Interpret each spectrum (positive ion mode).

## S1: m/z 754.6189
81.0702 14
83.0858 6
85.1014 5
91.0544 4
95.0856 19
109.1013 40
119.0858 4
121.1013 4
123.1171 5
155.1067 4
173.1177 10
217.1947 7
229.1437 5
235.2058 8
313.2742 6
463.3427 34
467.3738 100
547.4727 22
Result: Tentative composition C44H84NO8+. RT = 11.3 min.
Fragment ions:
81.0702 = C6H9+
83.0858 = C6H11+
85.1014 = C6H13+
95.0856 = C7H11+
109.1013 = C8H13+
123.1171 = C9H15+
173.1177 = C9H17O3+
217.1947 = C16H25+
229.1437 = C12H21O4+
235.2058 = C16H27O+
313.2742 = C19H37O3+
467.3738 = C28H51O5+
547.4727 = C35H63O4+

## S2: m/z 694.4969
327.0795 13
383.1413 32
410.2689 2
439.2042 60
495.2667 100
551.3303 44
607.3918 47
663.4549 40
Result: Ranked ion formulas (unconfirmed): C43H69NO4P+ 0.20. Precursor loses CH5N to 663.4549. RT = 11.8 min

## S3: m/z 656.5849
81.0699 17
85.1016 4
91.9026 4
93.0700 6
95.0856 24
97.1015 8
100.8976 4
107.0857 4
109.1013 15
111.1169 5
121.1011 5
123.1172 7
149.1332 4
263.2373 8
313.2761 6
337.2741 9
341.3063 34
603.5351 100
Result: Ranked ion formulas (unconfirmed): C39H78NO6+ 0.44. Fragments with one fitting formula: 123.1172 C9H15+, 121.1011 C9H13+, 109.1013 C8H13+, 97.1015 C7H13+, 95.0856 C7H11+, 93.0700 C7H9+, 81.0699 C6H9+. RT = 11.6 min

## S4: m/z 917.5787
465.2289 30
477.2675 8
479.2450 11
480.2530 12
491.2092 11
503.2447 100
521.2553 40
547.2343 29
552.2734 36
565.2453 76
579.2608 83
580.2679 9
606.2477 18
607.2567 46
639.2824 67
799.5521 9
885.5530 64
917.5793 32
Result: Tentative composition C56H77N4O7+. (p = 0.54). RT = 12.1 min.
Fragment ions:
480.2530 = C32H34NO3+
491.2092 = C30H27N4O3+
547.2343 = C33H31N4O4+
565.2453 = C33H33N4O5+
579.2608 = C34H35N4O5+
607.2567 = C35H35N4O6+
639.2824 = C36H39N4O7+
885.5530 = C55H73N4O6+ (CH4O lost)
917.5793 = precursor
Candidates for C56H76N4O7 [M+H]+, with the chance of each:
C=Cc1c(C)c2cc3nc(c4c5nc(cc6[nH]c(cc1[nH]2)c(C)c6CC)C(C)=C5C(=O)OC4(OC)C(=O)OC)C(CCC(=O)OCC=C(C)CCCC(C)CCCC(C)CCCC(C)C)C3C: 27%
C=Cc1c2[nH]c(c1C)C=C1N=C(C(=C(O)C(=O)OC)C3=NC(=CC4=NC(=C2)C(C)=C4CC)C(C)=C3C(=O)OC)C(CCC(=O)OCC=C(C)CCCC(C)CCCC(C)CCCC(C)C)C1C: 4%
something else: 69%

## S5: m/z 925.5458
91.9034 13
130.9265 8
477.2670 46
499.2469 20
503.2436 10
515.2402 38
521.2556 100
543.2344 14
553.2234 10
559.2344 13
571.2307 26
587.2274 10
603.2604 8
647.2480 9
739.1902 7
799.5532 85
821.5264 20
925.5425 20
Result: C55H74N4NaO7+; most likely C55H74N4O7 as [M+Na]+. No structure assigned. This ion alone may not settle the call. (p = 0.90). RT = 12.3 min.
Fragment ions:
515.2402 = C30H36NaO6+
571.2307 = C33H32N4NaO4+
647.2480 = C35H36N4NaO7+
821.5264 = C53H70N2NaO4+
925.5425 = precursor

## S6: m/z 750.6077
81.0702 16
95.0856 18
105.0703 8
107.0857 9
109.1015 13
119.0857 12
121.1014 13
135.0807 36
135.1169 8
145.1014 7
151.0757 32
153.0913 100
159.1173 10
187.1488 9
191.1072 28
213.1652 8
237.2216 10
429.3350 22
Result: Fragments with one fitting formula: 159.1173 C12H15+, 153.0913 C9H13O2+, 151.0757 C9H11O2+, 145.1014 C11H13+, 135.1169 C10H15+, 135.0807 C9H11O+, 121.1014 C9H13+, 119.0857 C9H11+, 109.1015 C8H13+, 107.0857 C8H11+, 105.0703 C8H9+, 95.0856 C7H11+, 81.0702 C6H9+. RT = 11.2 min

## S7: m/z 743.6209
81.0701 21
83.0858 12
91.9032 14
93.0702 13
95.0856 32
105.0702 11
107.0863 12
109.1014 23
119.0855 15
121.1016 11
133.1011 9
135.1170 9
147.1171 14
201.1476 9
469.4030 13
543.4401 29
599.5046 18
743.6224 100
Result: Ranked ion formulas (unconfirmed): C47H83O6+ 0.34. Fragments with one fitting formula: 147.1171 C11H15+, 135.1170 C10H15+, 133.1011 C10H13+, 121.1016 C9H13+, 119.0855 C9H11+, 109.1014 C8H13+, 107.0863 C8H11+, 105.0702 C8H9+, 95.0856 C7H11+, 93.0702 C7H9+, 83.0858 C6H11+, 81.0701 C6H9+. RT = 11.5 min

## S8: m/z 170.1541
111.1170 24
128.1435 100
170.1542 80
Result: C10H20NO+; most likely C10H19NO as [M+H]+. No structure assigned. (p = 0.89). RT = 11.3 min.
Fragment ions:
111.1170 = C8H15+ (C2H5NO lost)
128.1435 = C8H18N+ (C2H2O lost)
170.1542 = precursor

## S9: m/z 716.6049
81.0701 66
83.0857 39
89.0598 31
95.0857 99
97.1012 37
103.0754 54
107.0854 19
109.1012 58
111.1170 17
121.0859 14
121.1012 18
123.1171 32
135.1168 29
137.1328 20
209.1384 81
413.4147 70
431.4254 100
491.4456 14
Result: Tentative composition C41H82NO8+. This ion alone may not settle the call. (p = 0.53). RT = 11.4 min.
Fragment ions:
81.0701 = C6H9+
83.0857 = C6H11+
95.0857 = C7H11+
97.1012 = C7H13+
103.0754 = C5H11O2+
107.0854 = C8H11+
109.1012 = C8H13+
111.1170 = C8H15+
121.0859 = C5H13O3+
121.1012 = C9H13+
123.1171 = C9H15+
135.1168 = C10H15+
137.1328 = C10H17+
209.1384 = C9H21O5+

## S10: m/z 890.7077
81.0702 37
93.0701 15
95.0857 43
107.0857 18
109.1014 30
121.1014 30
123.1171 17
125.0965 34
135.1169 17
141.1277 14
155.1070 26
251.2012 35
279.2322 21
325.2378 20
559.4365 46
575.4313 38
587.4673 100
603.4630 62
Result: Tentative composition C53H96NO9+. (p = 0.56). RT = 11.2 min.
Fragment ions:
81.0702 = C6H9+
93.0701 = C7H9+
95.0857 = C7H11+
107.0857 = C8H11+
109.1014 = C8H13+
121.1014 = C9H13+
123.1171 = C9H15+
125.0965 = C8H13O+
135.1169 = C10H15+
141.1277 = C9H17O+
155.1070 = C9H15O2+
251.2012 = C16H27O2+
279.2322 = C18H31O2+
325.2378 = C19H33O4+
559.4365 = C35H59O5+
575.4313 = C35H59O6+
587.4673 = C37H63O5+
603.4630 = C37H63O6+

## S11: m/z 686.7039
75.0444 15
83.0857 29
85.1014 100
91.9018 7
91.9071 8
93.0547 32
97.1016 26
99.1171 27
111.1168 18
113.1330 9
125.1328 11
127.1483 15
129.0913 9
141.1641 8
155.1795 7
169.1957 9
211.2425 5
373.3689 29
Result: Fragments with one fitting formula: 169.1957 C12H25+, 155.1795 C11H23+, 141.1641 C10H21+, 129.0913 C7H13O2+, 127.1483 C9H19+, 125.1328 C9H17+, 113.1330 C8H17+, 111.1168 C8H15+, 99.1171 C7H15+, 97.1016 C7H13+, 93.0547 C3H9O3+, 85.1014 C6H13+, 83.0857 C6H11+, 75.0444 C3H7O2+. RT = 11.5 min

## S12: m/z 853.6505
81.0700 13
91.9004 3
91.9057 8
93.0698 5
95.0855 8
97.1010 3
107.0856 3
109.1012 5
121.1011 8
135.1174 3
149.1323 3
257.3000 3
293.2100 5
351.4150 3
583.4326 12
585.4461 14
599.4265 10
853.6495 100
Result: Fragments with one fitting formula: 149.1323 C11H17+, 135.1174 C10H15+, 121.1011 C9H13+, 109.1012 C8H13+, 107.0856 C8H11+, 97.1010 C7H13+, 95.0855 C7H11+, 93.0698 C7H9+, 81.0700 C6H9+. RT = 11.9 min

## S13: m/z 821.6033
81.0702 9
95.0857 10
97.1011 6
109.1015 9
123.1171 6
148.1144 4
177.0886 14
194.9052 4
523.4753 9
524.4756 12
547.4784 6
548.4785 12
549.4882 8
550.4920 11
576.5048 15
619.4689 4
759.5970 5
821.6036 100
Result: Fragments with one fitting formula: 123.1171 C9H15+, 109.1015 C8H13+, 97.1011 C7H13+, 95.0857 C7H11+, 81.0702 C6H9+. RT = 11.6 min

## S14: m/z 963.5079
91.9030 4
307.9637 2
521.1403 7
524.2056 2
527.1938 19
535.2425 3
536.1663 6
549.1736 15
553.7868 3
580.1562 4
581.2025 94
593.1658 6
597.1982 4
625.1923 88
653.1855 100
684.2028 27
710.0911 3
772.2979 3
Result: Tentative composition C47H76N2NaO17+. This ion alone may not settle the call. RT = 11.2 min

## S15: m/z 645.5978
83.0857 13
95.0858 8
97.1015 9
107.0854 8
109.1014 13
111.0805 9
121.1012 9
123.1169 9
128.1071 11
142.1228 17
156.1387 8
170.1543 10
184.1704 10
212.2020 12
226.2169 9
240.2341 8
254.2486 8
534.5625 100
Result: Ranked ion formulas (unconfirmed): C38H81N2O3S+ 0.08. Fragments with one fitting formula: 170.1543 C10H20NO+, 156.1387 C9H18NO+, 142.1228 C8H16NO+, 128.1071 C7H14NO+, 123.1169 C9H15+, 121.1012 C9H13+, 111.0805 C7H11O+, 109.1014 C8H13+, 107.0854 C8H11+, 97.1015 C7H13+, 95.0858 C7H11+, 83.0857 C6H11+. RT = 11.5 min

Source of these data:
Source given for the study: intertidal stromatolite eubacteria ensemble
Acquired on: Q Exactive
Study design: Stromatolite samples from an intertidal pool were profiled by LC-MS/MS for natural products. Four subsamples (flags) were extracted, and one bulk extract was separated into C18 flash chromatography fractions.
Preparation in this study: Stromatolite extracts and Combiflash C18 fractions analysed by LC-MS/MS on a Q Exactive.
Setting: intertidal pool
Project: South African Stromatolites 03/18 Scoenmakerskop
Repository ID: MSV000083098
